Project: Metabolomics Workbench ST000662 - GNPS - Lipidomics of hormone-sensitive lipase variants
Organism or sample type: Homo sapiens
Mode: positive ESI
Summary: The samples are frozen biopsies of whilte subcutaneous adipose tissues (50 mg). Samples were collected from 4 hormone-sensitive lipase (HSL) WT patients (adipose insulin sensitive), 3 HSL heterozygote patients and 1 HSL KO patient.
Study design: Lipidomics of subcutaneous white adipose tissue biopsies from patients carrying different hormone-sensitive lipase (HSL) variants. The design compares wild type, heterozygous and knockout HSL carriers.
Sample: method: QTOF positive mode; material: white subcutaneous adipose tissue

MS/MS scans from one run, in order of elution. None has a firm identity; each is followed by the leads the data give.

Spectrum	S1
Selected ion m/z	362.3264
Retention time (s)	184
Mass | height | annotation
57.0736 | 7 | 
71.0880 | 7 | 
81.0715 | 4 | 
83.0870 | 3 | 
85.1029 | 5 | 
95.0869 | 7 | 
97.1022 | 3 | 
109.1017 | 4 | 
123.1168 | 4 | 
137.1324 | 3 | 
235.2417 | 3 | 
253.2526 | 37 | C17H33O+
271.2627 | 9 | C17H35O2+
327.2898 | 100 | C20H39O3+
345.3006 | 46 | C20H41O4+
362.3265 | 9 | C20H44NO4+ (precursor)
Call: Probably MG 17:0, C20H40O4, as [M+NH4]+. (p = 0.83)

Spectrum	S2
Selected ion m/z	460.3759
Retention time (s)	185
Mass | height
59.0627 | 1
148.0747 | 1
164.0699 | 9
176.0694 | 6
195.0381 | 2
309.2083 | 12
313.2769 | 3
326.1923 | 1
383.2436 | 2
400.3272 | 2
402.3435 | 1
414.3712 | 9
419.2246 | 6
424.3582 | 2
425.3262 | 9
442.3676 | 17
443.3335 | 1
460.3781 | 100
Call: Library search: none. Ranked ion formulas (unconfirmed): C29H50NO3+ 0.77. Top candidate: [M+H]+ of C29H49NO3. If C29H50NO3+: main product ions: 442.3676 C29H48NO2+, 424.3582 C29H46NO+, 414.3712 C28H48NO+, 164.0699 C9H10NO2+. Neutral losses: H2O to 442.3676, CH2O2 to 414.3712.

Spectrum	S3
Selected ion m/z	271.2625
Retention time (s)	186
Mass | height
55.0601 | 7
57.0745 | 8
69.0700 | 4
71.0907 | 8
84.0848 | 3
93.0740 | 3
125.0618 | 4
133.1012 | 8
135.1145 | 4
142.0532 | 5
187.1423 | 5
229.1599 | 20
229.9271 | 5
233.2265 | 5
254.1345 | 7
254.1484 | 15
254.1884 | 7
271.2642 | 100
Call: Best ion formula, uncertain: C17H35O2+.

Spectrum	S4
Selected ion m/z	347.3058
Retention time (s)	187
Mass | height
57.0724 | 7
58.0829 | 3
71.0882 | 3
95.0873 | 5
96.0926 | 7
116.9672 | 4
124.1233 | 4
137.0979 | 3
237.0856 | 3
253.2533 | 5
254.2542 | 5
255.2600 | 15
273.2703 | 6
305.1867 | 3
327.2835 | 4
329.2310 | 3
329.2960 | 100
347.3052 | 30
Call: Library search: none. Ranked ion formulas (unconfirmed): C22H39N2O+ 0.89. Top candidate: [M+H]+ of C22H38N2O. If C22H39N2O+: fragment formulas: 329.2960 C22H37N2+, 253.2533 C17H33O+. Neutral losses: H2O to 329.2960.

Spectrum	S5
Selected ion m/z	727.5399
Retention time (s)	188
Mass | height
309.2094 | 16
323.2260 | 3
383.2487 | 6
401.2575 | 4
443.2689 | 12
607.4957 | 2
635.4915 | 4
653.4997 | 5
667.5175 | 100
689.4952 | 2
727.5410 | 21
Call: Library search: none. Ranked ion formulas (unconfirmed): C40H76N2O7P+ 0.16. Neutral losses: C2H4O2 to 667.5175.

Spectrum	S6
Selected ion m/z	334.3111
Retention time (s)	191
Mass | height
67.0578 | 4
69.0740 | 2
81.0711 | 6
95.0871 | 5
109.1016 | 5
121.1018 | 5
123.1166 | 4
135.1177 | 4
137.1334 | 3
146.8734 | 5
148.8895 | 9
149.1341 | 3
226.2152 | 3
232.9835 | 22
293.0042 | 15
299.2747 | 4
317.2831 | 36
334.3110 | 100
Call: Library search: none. No formula scored well. Fragments with one fitting formula: 137.1334 C10H17+, 135.1177 C10H15+, 123.1166 C9H15+, 121.1018 C9H13+, 109.1016 C8H13+.

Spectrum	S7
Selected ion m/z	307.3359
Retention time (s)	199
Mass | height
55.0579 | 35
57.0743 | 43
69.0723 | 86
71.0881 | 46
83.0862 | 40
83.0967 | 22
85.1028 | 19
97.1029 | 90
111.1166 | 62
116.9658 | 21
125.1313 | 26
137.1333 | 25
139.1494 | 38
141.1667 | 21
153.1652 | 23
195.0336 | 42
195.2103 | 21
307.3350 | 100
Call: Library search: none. No formula scored well. Fragments with one fitting formula: 137.1333 C10H17+, 111.1166 C8H15+, 83.0862 C6H11+.

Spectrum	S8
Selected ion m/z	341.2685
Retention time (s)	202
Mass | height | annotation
57.0742 | 8 | 
71.0156 | 3 | 
71.0880 | 10 | 
99.0090 | 95 | 
113.1338 | 2 | 
117.0190 | 100 | C4H5O4+
229.1439 | 26 | C12H21O4+
341.2688 | 27 | C20H37O4+ (precursor)
Call: Best ion formula, uncertain: C20H37O4+. This spectrum alone may not be enough to confirm it. (p = 0.72).
Candidates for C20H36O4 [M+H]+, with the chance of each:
- Bis(2-ethylhexyl), CCCCC(CC)COC(=O)C=CC(=O)OCC(CC)CCCC, p=0.50
- something else, p=0.50

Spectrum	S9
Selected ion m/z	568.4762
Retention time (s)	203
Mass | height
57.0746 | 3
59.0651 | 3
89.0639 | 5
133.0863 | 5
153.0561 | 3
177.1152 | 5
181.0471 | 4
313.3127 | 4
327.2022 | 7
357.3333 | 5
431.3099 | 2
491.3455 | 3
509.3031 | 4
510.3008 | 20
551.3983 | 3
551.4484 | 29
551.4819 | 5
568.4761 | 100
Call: Best ion formula, uncertain: C30H66NO8+. This spectrum alone may not be enough to confirm it.

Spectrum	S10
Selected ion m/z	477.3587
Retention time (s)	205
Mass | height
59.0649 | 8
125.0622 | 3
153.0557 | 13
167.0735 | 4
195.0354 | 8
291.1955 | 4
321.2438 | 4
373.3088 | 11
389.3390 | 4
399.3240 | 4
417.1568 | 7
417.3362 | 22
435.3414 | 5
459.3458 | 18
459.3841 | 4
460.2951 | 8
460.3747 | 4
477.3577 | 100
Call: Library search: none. No formula scored well. Fragments with one fitting formula: 153.0557 C8H9O3+.

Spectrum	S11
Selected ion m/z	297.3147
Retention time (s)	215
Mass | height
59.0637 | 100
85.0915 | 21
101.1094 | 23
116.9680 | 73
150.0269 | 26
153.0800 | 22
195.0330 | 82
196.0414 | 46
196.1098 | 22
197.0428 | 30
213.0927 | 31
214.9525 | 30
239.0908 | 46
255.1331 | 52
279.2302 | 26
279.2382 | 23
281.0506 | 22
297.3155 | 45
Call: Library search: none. No formula scored well.

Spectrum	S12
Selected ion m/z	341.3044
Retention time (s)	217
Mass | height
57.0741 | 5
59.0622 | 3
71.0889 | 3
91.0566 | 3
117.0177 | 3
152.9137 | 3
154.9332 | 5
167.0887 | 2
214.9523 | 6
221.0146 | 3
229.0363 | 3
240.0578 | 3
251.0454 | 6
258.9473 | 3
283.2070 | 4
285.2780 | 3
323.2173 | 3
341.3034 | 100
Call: Best ion formula, uncertain: C21H41O3+.

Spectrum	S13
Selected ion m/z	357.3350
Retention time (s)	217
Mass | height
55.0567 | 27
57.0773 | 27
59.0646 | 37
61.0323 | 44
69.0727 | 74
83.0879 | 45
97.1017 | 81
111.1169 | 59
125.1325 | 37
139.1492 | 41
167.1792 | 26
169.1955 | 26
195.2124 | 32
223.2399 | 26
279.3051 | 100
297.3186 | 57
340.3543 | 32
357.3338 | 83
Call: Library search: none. No formula scored well. Fragments with one fitting formula: 169.1955 C12H25+, 167.1792 C12H23+, 139.1492 C10H19+, 125.1325 C9H17+, 111.1169 C8H15+, 97.1017 C7H13+.

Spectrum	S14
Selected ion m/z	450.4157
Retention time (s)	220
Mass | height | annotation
59.0632 | 20 | 
60.0834 | 2 | 
85.1020 | 3 | 
89.0608 | 8 | 
133.0861 | 6 | 
151.0958 | 19 | C6H15O4+
241.2542 | 3 | 
329.3015 | 3 | 
347.3159 | 100 | C20H43O4+
367.1874 | 3 | 
433.3904 | 29 | C25H53O5+
450.4131 | 36 | C25H56NO5+ (precursor)
Call: Best ion formula, uncertain: C25H56NO5+. (p = 0.61)

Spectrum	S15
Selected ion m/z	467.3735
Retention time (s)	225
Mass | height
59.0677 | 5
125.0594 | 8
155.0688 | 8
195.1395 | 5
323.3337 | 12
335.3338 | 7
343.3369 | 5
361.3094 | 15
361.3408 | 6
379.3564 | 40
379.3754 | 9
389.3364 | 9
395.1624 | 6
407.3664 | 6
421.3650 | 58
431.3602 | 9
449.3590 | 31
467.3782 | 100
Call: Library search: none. No formula scored well. Neutral losses: C5H8O4 to 335.3338.
